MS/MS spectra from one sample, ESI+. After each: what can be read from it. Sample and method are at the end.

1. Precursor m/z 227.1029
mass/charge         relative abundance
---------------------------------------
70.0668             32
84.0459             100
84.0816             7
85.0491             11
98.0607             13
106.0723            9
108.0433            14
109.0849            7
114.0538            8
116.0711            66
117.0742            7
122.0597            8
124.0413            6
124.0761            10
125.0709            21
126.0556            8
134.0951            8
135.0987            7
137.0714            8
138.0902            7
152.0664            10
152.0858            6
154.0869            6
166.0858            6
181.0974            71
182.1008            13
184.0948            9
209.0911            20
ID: C10H15N2O4+; most likely C10H14N2O4 as [M+H]+. No structure assigned. Class: Carboxylic acids and derivatives. RT 0.5 min.
Annotated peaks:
- m/z 84.0816 C5H10N+
- m/z 98.0607 C5H8NO+
- m/z 108.0433 C6H6NO+
- m/z 114.0538 C5H8NO2+
- m/z 116.0711 C5H10NO2+
- m/z 122.0597 C7H8NO+
- m/z 124.0761 C7H10NO+
- m/z 125.0709 C6H9N2O+
- m/z 126.0556 C6H8NO2+
- m/z 137.0714 C7H9N2O+
- m/z 138.0902 C8H12NO+
- m/z 154.0869 C8H12NO2+
- m/z 166.0858 C9H12NO2+
- m/z 181.0974 C9H13N2O2+
- m/z 209.0911 C10H13N2O3+

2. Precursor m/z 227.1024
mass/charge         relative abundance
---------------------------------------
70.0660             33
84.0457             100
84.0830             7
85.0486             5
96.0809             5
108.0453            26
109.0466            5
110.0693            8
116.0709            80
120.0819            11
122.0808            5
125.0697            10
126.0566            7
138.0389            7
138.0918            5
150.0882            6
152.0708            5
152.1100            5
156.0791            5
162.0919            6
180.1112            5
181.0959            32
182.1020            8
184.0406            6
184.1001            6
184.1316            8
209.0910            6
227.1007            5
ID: [M+H]+ of C10H14N2O4; a weak lead is PyroGlu-Pro, O=C1CCC(C(=O)N2CCCC2C(=O)O)N1 or something close to it. Class: Carboxylic acids and derivatives. RT 0.5 min.
Annotated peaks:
- m/z 70.0660 C4H8N+
- m/z 96.0809 C6H10N+
- m/z 108.0453 C6H6NO+
- m/z 116.0709 C5H10NO2+
- m/z 120.0819 C8H10N+
- m/z 122.0808 C4H12NO3+
- m/z 138.0918 C8H12NO+
- m/z 152.0708 C8H10NO2+
- m/z 181.0959 C9H13N2O2+
- m/z 209.0910 C10H13N2O3+
- m/z 227.1007 C10H15N2O4+ (precursor)
Ranked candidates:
- PyroGlu-Pro, O=C1CCC(C(=O)N2CCCC2C(=O)O)N1 as [M+H]+ 0.54
- Glu-Pro, NC(CCC(=O)O)C(=O)N1CCCC1C(=O)O as [M+H-H2O]+ 0.06
- not listed 0.40

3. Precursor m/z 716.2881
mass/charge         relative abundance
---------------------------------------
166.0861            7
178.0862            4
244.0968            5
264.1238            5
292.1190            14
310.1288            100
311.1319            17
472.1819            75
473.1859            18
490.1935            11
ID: Formula candidates: C29H51NO17P+, score 0.24. RT 0.5 min.

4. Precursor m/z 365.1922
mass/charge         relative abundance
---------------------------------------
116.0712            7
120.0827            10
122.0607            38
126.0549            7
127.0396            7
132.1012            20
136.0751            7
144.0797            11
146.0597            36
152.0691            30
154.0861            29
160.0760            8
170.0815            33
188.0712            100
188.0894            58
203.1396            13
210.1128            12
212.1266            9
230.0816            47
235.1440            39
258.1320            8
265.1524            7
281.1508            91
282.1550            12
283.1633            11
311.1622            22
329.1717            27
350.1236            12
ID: C15H29N2O8+; most likely C15H28N2O8 as [M+H]+. No structure assigned. Class: Carboxylic acids and derivatives. RT 0.6 min.
Annotated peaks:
- m/z 116.0712 C5H10NO2+
- m/z 122.0607 C7H8NO+
- m/z 126.0549 C6H8NO2+
- m/z 127.0396 C6H7O3+
- m/z 132.1012 C6H14NO2+
- m/z 136.0751 C8H10NO+
- m/z 144.0797 C10H10N+
- m/z 146.0597 C9H8NO+
- m/z 154.0861 C8H12NO2+
- m/z 160.0760 C10H10NO+
- m/z 170.0815 C8H12NO3+
- m/z 188.0712 C11H10NO2+
- m/z 203.1396 C9H19N2O3+
- m/z 212.1266 C11H18NO3+
- m/z 235.1440 C13H19N2O2+
- m/z 258.1320 C12H20NO5+
- m/z 281.1508 C14H21N2O4+
- m/z 311.1622 C15H23N2O5+
- m/z 329.1717 C15H25N2O6+
Ranked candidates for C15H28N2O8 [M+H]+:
- CC(C)CC(NC(=O)C(C)NCC(=O)C(O)C(O)C(O)CO)C(=O)O (in silico) 0.08
- CC(C)CC(NC(=O)C(C)NC(C=O)C(O)C(O)C(O)CO)C(=O)O (in silico) 0.04
- not listed 0.88

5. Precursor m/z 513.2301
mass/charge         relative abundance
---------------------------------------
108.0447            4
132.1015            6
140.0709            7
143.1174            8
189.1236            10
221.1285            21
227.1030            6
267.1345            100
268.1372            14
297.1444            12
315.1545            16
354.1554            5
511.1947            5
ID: C20H37N2O13+; most likely C20H36N2O13 as [M+H]+. No structure assigned. RT 0.6 min.
Annotated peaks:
- m/z 108.0447 C6H6NO+
- m/z 132.1015 C6H14NO2+
- m/z 140.0709 C7H10NO2+
- m/z 143.1174 C7H15N2O+
- m/z 189.1236 C8H17N2O3+
- m/z 221.1285 C12H17N2O2+
- m/z 227.1030 C10H15N2O4+
- m/z 267.1345 C13H19N2O4+
- m/z 315.1545 C14H23N2O6+
- m/z 354.1554 C17H24NO7+

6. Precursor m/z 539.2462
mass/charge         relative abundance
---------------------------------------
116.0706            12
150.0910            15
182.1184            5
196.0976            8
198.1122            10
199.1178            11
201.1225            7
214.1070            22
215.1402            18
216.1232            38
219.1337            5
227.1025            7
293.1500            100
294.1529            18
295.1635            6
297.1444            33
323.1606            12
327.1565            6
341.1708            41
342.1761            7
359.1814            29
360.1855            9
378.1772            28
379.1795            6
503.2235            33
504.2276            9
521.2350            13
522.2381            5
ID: C22H39N2O13+; most likely C22H38N2O13 as [M+H]+. No structure assigned. RT 0.6 min.
Annotated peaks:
- m/z 116.0706 C5H10NO2+
- m/z 150.0910 C9H12NO+
- m/z 182.1184 C10H16NO2+
- m/z 196.0976 C10H14NO3+
- m/z 198.1122 C10H16NO3+
- m/z 201.1225 C9H17N2O3+
- m/z 214.1070 C10H16NO4+
- m/z 215.1402 C10H19N2O3+
- m/z 216.1232 C10H18NO4+
- m/z 219.1337 C9H19N2O4+
- m/z 227.1025 C10H15N2O4+
- m/z 293.1500 C15H21N2O4+
- m/z 295.1635 C15H23N2O4+
- m/z 297.1444 C14H21N2O5+
- m/z 327.1565 C15H23N2O6+
- m/z 341.1708 C16H25N2O6+
- m/z 359.1814 C16H27N2O7+
- m/z 378.1772 C16H28NO9+
- m/z 503.2235 C22H35N2O11+
- m/z 521.2350 C22H37N2O12+

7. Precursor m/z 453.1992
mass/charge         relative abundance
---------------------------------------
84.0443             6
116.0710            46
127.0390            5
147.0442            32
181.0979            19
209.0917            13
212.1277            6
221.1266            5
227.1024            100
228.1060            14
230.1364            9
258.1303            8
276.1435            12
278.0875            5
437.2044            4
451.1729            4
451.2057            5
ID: Best ion formula, uncertain: C20H29N4O8+. RT 0.6 min.
Annotated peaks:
- m/z 84.0443 C4H6NO+
- m/z 116.0710 C5H10NO2+
- m/z 127.0390 C6H7O3+
- m/z 147.0442 C9H7O2+
- m/z 181.0979 C9H13N2O2+
- m/z 209.0917 C10H13N2O3+
- m/z 212.1277 C11H18NO3+
- m/z 227.1024 C10H15N2O4+
- m/z 258.1303 C7H20N3O7+
- m/z 276.1435 C12H22NO6+
- m/z 278.0875 C10H16NO8+

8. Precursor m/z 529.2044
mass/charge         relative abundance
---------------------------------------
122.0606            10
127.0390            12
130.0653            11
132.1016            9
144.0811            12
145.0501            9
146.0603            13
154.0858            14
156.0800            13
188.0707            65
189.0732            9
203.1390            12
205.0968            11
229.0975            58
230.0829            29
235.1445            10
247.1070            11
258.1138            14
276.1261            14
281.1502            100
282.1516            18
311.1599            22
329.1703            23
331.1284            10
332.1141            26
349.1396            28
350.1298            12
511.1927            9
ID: Best ion formula, uncertain: C23H33N2O12+. RT 0.6 min.
Annotated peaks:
- m/z 122.0606 C7H8NO+
- m/z 127.0390 C6H7O3+
- m/z 130.0653 C9H8N+
- m/z 132.1016 C6H14NO2+
- m/z 144.0811 C10H10N+
- m/z 145.0501 C6H9O4+
- m/z 146.0603 C9H8NO+
- m/z 154.0858 C8H12NO2+
- m/z 156.0800 C11H10N+
- m/z 188.0707 C11H10NO2+
- m/z 203.1390 C9H19N2O3+
- m/z 205.0968 C11H13N2O2+
- m/z 229.0975 C13H13N2O2+
- m/z 230.0829 C13H12NO3+
- m/z 235.1445 C13H19N2O2+
- m/z 247.1070 C13H15N2O3+
- m/z 258.1138 C15H16NO3+
- m/z 276.1261 C18H16N2O+•
- m/z 281.1502 C14H21N2O4+
- m/z 311.1599 C15H23N2O5+
- m/z 329.1703 C15H25N2O6+
- m/z 331.1284 C17H19N2O5+
- m/z 332.1141 C17H18NO6+
- m/z 349.1396 C17H21N2O6+
- m/z 350.1298 C10H24NO12+
- m/z 511.1927 C23H31N2O11+
Ranked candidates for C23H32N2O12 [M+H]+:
- NC(Cc1c[nH]c2ccccc12)C(=O)OC1C(OC2(CO)OC(CO)C(O)C2O)OC(CO)C(O)C1O 0.21
- O=C(O)C(Cc1c[nH]c2ccccc12)NC1OC(CO)C(OC2OC(CO)C(O)C(O)C2O)C(O)C1O 0.06
- not listed 0.73

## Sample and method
Source given for the study: food fermentation metagenome
Instrument: maXis
Preparation in this study: Standard ethanol extraction; C18 reversed-phase UHPLC; Bruker maXis Impact QTOF, positive mode data-dependent MS/MS.
Run details: method: C18 UHPLC, positive mode, maXis Impact; beverage type: grain/grass; material: pumpkin beer home brew AS sample; extract: ethanol
Title: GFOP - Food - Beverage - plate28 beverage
Keywords: food, beverage, GFOP
